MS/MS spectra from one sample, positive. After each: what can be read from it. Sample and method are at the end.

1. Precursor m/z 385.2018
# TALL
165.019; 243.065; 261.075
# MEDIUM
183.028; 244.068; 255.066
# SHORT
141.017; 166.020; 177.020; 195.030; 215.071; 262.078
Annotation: Ion C23H29O5+, likely [M+H]+ of C23H28O5; structure open. Confidence 0.77. Retention 7.2 min.
Assigned peaks: 141.017 C6H5O4+; 165.019 C8H5O4+; 183.028 C8H7O5+; 215.071 C13H11O3+; 243.065 C14H11O4+; 255.066 C15H11O4+; 261.075 C14H13O5+

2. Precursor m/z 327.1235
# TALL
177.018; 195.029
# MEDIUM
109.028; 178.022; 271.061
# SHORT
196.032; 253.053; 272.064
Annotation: Best ion formula, uncertain: C19H19O5+. Confidence 0.67. Retention 7.1 min.
Assigned peaks: 109.028 C6H5O2+; 177.018 C9H5O4+; 195.029 C9H7O5+; 271.061 C15H11O5+ loss of C4H8

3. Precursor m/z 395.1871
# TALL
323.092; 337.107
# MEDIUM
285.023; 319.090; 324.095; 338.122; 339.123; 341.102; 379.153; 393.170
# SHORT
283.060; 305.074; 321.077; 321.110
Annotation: Ion C24H27O5+, likely [M+H]+ of C24H26O5; structure open. This scan alone may not settle the call. Confidence 0.74. Retention 7.5 min.
Assigned peaks: 283.060 C16H11O5+; 323.092 C19H15O5+ loss of C5H12; 337.107 C20H17O5+ loss of C4H10; 339.123 C20H19O5+ loss of C4H8; 379.153 C23H23O5+ loss of CH4

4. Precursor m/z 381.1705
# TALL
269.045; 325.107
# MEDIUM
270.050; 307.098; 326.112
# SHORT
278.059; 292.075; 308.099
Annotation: Ion C23H25O5+, likely [M+H]+ of C23H24O5; structure open. Likely class: Benzopyrans. Confidence 0.86. Retention 6.5 min.
Assigned peaks: 269.045 C15H9O5+; 307.098 C19H15O4+ loss of C4H10O; 325.107 C19H17O5+ loss of C4H8

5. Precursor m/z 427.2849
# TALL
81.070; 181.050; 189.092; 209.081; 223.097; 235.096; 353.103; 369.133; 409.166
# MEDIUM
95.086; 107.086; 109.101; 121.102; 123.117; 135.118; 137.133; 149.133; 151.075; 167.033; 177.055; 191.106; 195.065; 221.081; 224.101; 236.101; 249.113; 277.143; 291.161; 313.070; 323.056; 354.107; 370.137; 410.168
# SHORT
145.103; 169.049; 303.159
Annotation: Ion C27H39O4+, likely [M+H]+ of C27H38O4; structure open. Likely class: Prenol lipids. Confidence 0.77. Retention 7.3 min.
Assigned peaks: 81.070 C6H9+; 95.086 C7H11+; 107.086 C8H11+; 109.101 C8H13+; 123.117 C9H15+; 137.133 C10H17+; 149.133 C11H17+; 151.075 C9H11O2+; 167.033 C8H7O4+; 169.049 C8H9O4+; 177.055 C10H9O3+; 181.050 C9H9O4+; 189.092 C12H13O2+; 195.065 C10H11O4+; 209.081 C11H13O4+; 221.081 C12H13O4+; 223.097 C12H15O4+; 235.096 C13H15O4+; 249.113 C14H17O4+; 277.143 C16H21O4+; 303.159 C18H23O4+

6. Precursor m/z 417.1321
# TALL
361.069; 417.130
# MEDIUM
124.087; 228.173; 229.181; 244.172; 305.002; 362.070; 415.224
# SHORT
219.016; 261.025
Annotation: Ion C23H22NaO6+, likely [M+Na]+ of C23H22O6; structure open. Confidence 0.72. Retention 7.0 min.
Chance of each structure for C23H22O6 [M+Na]+: garcinone B, CC(C)=CCc1c(O)cc2oc3cc(O)c4c(c3c(=O)c2c1O)C=CC(C)(C)O4: 24%; CC1(C)C=Cc2cc3c(=O)c4c(O)c5c(cc4oc3c(O)c2O1)OC(C)(C)CC5: 6%; lastixanthone D, CC(C)=CCc1c(O)cc2oc3c(O)c4c(cc3c(=O)c2c1O)C=CC(C)(C)O4: 4%; other: 66%
Assigned peaks: 361.069 C19H14NaO6+ loss of C4H8; 417.130 precursor

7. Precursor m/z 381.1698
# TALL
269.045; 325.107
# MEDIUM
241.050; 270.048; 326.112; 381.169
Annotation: Ion C23H25O5+, likely [M+H]+ of C23H24O5; structure open. Likely class: Benzopyrans. Confidence 0.85. Retention 7.4 min.
Assigned peaks: 241.050 C14H9O4+; 269.045 C15H9O5+; 325.107 C19H17O5+ loss of C4H8; 381.169 precursor

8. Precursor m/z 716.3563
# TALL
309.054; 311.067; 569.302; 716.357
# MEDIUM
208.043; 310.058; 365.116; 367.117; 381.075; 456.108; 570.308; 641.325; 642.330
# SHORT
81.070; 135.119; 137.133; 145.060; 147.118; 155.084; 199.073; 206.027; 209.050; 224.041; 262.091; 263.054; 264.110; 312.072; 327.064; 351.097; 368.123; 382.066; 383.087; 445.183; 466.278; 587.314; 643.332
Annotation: Mass differences fit C2H5NO2 to 641.325. Low-mass fragments fit 145.060 C5H9N2O3+. Retention 7.1 min.

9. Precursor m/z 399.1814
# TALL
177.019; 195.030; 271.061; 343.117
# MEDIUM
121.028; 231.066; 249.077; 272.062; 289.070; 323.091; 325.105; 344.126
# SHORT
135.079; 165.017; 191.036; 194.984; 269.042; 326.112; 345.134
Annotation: The ion is C23H27O6+. Confidence 0.93. Retention 6.3 min.
Assigned peaks: 121.028 C7H5O2+; 135.079 C9H11O+; 177.019 C9H5O4+; 195.030 C9H7O5+; 231.066 C13H11O4+; 289.070 C15H13O6+; 343.117 C19H19O6+ loss of C4H8; 344.126 C19H20O6+•; 345.134 C19H21O6+ loss of C4H6

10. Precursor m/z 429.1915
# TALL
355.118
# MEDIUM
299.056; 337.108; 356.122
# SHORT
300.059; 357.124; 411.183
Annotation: [M+H]+ of C24H28O7; a weak lead is garcinone D, COc1c(O)cc2oc3cc(O)c(CC=C(C)C)c(O)c3c(=O)c2c1CCC(C)(C)O or something close to it. Confidence 0.68. Retention 6.7 min.
Chance of each structure for C24H28O7 [M+H]+: garcinone D, COc1c(O)cc2oc3cc(O)c(CC=C(C)C)c(O)c3c(=O)c2c1CCC(C)(C)O: 5%; 3-Isomangostin, COc1c(O)cc2oc3cc4c(c(O)c3c(=O)c2c1CCC(C)(C)O)CCC(C)(C)O4: 3%; Cratoxylone, COc1c(O)cc2oc3cc(O)c(CCC(C)(C)O)c(O)c3c(=O)c2c1CC=C(C)C: 3%; other: 89%
Assigned peaks: 299.056 C16H11O6+; 355.118 C20H19O6+ loss of C4H10O

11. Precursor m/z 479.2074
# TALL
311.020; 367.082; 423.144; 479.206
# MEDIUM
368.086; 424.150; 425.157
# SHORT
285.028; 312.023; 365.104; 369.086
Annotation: Best ion formula, uncertain: C28H31O7+. Confidence 0.61. Retention 7.5 min.
Assigned peaks: 367.082 C20H15O7+; 423.144 C24H23O7+ loss of C4H8; 424.150 C24H24O7+•; 479.206 precursor

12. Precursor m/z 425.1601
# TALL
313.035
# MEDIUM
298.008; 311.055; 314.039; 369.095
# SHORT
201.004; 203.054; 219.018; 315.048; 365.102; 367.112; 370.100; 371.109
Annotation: Best ion formula, uncertain: C24H25O7+. Confidence 0.61. Retention 6.9 min.
Assigned peaks: 201.004 C7H5O7+; 311.055 C17H11O6+; 313.035 C16H9O7+; 365.102 C21H17O6+ loss of C3H8O

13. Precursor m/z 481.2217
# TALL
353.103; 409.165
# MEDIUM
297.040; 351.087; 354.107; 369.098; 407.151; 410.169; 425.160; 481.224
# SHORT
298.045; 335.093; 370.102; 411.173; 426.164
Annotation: Ion C28H33O7+, likely [M+H]+ of C28H32O7; structure open. Likely class: Benzopyrans. Confidence 0.81. Retention 6.2 min.
Assigned peaks: 297.040 C16H9O6+; 351.087 C20H15O6+; 353.103 C20H17O6+; 369.098 C20H17O7+; 407.151 C24H23O6+ loss of C4H10O; 409.165 C24H25O6+ loss of C4H8O; 425.160 C24H25O7+ loss of C4H8; 481.224 precursor

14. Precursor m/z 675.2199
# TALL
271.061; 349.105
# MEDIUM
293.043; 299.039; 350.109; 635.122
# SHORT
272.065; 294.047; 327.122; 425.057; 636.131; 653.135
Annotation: Ion C38H36NaO10+, likely [2M+Na]+ of C19H18O5; structure open. Likely class: Benzopyrans. This ion alone may not settle the call. Confidence 0.87. Retention 7.4 min.
Assigned peaks: 271.061 C15H11O5+; 293.043 C15H10NaO5+; 299.039 C12H11O9+; 327.122 C19H19O5+; 349.105 C19H18NaO5+

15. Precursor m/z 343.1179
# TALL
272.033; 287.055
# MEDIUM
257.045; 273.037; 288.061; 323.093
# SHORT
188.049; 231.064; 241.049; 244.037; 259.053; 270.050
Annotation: Ion C19H19O6+, likely [M+H]+ of C19H18O6; structure open. Likely class: Benzopyrans. Confidence 0.84. Retention 6.5 min.
Assigned peaks: 257.045 C14H9O5+ loss of C5H10O; 272.033 C14H8O6+•; 287.055 C15H11O6+ loss of C4H8

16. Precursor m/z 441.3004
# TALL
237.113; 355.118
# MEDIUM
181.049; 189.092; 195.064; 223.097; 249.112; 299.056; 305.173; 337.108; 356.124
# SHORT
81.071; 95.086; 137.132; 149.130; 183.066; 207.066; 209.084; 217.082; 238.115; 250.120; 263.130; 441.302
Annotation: Best ion formula, uncertain: C28H41O4+. Much of the strong signal is not assigned to this ion. Retention 7.6 min.

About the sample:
Source given for the study: food metagenome
Instrument: maXis
Run details: setting: solid material, frozen; extract: ethanol-water (19:1); method: C18 reverse phase UHPLC, ESI positive, Bruker maXis impact HD; food category: food_source_plant; material: mangosteen
Data set: GFOP - Food - Beverage - Data set 1
